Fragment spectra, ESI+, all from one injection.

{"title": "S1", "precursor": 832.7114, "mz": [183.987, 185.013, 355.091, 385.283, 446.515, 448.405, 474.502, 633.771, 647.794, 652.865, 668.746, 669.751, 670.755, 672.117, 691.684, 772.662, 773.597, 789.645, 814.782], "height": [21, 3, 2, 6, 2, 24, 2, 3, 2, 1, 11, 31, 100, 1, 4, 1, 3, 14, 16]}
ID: Tentative composition C48H96NO9+. What was isolated is the M+2 isotope of that ion. Elutes at 63.6 min.

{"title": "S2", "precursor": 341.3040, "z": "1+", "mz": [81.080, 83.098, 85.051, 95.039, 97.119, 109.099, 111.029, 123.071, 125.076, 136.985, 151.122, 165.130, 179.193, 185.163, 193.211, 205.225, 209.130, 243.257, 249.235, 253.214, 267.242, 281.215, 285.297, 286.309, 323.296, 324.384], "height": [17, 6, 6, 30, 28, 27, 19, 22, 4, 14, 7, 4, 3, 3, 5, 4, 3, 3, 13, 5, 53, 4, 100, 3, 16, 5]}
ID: The ion is C21H41O3+. A better scan would help confirm this. Elutes at 63.7 min.

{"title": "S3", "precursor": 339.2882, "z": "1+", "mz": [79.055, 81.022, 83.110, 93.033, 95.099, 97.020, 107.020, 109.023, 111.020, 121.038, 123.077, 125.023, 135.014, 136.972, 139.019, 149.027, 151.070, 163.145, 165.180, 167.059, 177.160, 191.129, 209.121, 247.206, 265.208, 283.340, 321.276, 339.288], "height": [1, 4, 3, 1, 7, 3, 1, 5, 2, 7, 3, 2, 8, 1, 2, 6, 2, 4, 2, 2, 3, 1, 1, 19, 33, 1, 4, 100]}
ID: Tentative composition C21H39O3+. A better scan would help confirm this. Elutes at 63.7 min.

{"title": "S4", "precursor": 772.6197, "mz": [183.999, 504.370, 508.536, 532.444, 631.630, 711.639, 712.607, 713.633, 729.544, 753.850, 754.844, 755.753], "height": [100, 8, 2, 1, 17, 2, 23, 11, 4, 2, 4, 2], "annotation": ["C3H7NO6P+", "", "", "", "", "", "", "", "", "", "", ""]}
ID: Tentative composition C44H87NO7P+. Elutes at 63.3 min.

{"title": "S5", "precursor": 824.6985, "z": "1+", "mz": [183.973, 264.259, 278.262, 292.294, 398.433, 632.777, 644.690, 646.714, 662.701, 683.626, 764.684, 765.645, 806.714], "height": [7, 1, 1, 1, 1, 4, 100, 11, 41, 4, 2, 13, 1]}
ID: Tentative composition C49H94NO8+. A better scan would help confirm this. Elutes at 63.8 min.

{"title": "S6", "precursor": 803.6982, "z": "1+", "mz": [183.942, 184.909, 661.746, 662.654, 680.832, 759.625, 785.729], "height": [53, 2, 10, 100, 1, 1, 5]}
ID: Likely the lipid PE-Cer 44:0;O2 (C46H95N2O6P, [M+H]+). A better scan would help confirm this. Elutes at 64.0 min.

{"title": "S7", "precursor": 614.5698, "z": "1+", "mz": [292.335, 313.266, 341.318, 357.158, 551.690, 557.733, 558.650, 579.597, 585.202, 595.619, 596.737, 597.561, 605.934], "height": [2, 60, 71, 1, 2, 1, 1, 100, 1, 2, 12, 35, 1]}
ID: Tentative composition C37H76NO5+. Some main peaks are unassigned, so the spectrum may be mixed. Elutes at 63.4 min.

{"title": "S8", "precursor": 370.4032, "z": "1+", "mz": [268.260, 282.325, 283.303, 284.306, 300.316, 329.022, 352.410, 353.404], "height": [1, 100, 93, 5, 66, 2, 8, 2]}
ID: The ion is C24H52NO+. A better scan would help confirm this. Elutes at 63.9 min.

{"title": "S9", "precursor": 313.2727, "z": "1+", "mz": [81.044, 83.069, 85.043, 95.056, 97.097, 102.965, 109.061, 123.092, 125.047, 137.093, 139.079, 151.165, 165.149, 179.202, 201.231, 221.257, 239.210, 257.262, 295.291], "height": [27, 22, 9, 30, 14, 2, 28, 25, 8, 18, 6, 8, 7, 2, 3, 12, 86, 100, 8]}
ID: Tentative composition C19H37O3+. A better scan would help confirm this. Elutes at 63.5 min.

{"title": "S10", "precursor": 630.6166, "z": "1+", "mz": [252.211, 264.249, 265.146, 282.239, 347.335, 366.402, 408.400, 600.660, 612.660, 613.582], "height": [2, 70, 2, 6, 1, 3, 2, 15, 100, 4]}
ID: The ion is C42H80NO2+. A better scan would help confirm this. Some main peaks are unassigned, so the spectrum may be mixed. Elutes at 64.0 min.

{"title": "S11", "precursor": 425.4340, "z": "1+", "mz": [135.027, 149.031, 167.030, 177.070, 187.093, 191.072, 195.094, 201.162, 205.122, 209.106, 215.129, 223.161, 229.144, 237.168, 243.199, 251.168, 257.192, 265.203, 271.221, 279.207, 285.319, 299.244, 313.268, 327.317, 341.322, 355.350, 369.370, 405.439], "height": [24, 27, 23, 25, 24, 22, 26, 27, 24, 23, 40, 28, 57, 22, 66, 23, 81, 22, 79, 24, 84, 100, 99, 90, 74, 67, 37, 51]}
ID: Tentative composition C28H57O2+. Some main peaks are unassigned, so the spectrum may be mixed. Elutes at 63.9 min.

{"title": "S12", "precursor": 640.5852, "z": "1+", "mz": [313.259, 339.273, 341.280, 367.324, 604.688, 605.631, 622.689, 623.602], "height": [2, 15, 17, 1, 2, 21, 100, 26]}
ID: Tentative composition C39H78NO5+. A better scan would help confirm this. Some main peaks are unassigned, so the spectrum may be mixed. Elutes at 63.5 min.

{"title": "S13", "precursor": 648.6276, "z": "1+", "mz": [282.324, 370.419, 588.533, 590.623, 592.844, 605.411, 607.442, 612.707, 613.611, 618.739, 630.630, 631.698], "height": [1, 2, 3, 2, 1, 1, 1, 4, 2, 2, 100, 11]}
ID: The ion is C42H82NO3+. A better scan would help confirm this. Some main peaks are unassigned, so the spectrum may be mixed. Elutes at 63.9 min.

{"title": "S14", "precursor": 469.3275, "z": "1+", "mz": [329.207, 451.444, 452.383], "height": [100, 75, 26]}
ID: Tentative composition C28H46NaO4+. Elutes at 63.9 min.

{"title": "S15", "precursor": 860.6497, "z": "1+", "mz": [387.325, 474.430, 475.486, 500.510, 675.685, 719.693, 801.748, 817.758, 842.711], "height": [22, 100, 2, 1, 2, 9, 2, 1, 12], "annotation": ["C26H43O2+", "C31H56NO2+", "", "", "", "", "", "", ""]}
ID: The ion is C51H91NO7P+. A better scan would help confirm this. Elutes at 63.8 min.

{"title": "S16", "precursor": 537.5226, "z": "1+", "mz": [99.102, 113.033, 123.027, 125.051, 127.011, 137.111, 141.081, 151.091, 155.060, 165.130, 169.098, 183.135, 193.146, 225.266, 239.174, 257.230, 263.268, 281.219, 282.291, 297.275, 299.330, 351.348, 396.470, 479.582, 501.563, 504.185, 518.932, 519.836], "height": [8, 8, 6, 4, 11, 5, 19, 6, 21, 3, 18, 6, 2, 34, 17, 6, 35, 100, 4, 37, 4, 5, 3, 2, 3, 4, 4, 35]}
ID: Tentative composition C35H69O3+. This ion alone may not settle the call. Some main peaks are unassigned, so the spectrum may be mixed. Elutes at 63.4 min.

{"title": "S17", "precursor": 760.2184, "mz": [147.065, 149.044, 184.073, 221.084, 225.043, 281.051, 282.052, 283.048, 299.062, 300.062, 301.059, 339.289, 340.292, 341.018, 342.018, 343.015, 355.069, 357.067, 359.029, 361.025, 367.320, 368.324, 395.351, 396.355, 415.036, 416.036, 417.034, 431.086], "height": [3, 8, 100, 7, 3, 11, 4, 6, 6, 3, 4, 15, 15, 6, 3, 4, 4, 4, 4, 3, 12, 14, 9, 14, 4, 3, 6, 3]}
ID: Likely siloxane background ion. A better scan would help confirm this. Elutes at 63.5 min.

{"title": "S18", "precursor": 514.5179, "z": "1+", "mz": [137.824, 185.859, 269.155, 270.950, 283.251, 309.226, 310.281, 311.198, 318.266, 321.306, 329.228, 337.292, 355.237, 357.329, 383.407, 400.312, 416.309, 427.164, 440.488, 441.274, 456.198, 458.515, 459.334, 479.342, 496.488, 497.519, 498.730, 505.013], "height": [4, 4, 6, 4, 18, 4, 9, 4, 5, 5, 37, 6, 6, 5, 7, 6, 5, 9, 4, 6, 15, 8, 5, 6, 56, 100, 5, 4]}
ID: Tentative composition C32H68NO3+. A better scan would help confirm this. Elutes at 63.9 min.

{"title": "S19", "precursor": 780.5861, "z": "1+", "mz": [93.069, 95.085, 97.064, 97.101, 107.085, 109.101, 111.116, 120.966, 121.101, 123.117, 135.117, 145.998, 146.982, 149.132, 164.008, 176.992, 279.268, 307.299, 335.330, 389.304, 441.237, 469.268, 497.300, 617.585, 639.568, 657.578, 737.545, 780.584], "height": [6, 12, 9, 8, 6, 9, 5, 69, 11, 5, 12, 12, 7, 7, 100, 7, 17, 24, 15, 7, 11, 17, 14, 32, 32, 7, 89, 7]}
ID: Neutral losses: C2H8NO4P to 639.568. Fragments with one fitting formula: 149.132 C11H17+, 135.117 C10H15+, 121.101 C9H13+, 111.116 C8H15+, 109.101 C8H13+, 107.085 C8H11+, 97.101 C7H13+, 97.064 C6H9O+, 95.085 C7H11+, 93.069 C7H9+. Elutes at 63.3 min.

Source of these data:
Sample origin: Homo sapiens
MS platform: LTQ Orbitrap Velos
Preparation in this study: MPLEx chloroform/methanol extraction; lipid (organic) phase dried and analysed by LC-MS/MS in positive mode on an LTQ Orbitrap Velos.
Run details: treatment: MERS-CoV delta16 mutant infection; time: 7 hours; material: Calu-3 2B4 cells; method: lipidomics, positive mode
Title: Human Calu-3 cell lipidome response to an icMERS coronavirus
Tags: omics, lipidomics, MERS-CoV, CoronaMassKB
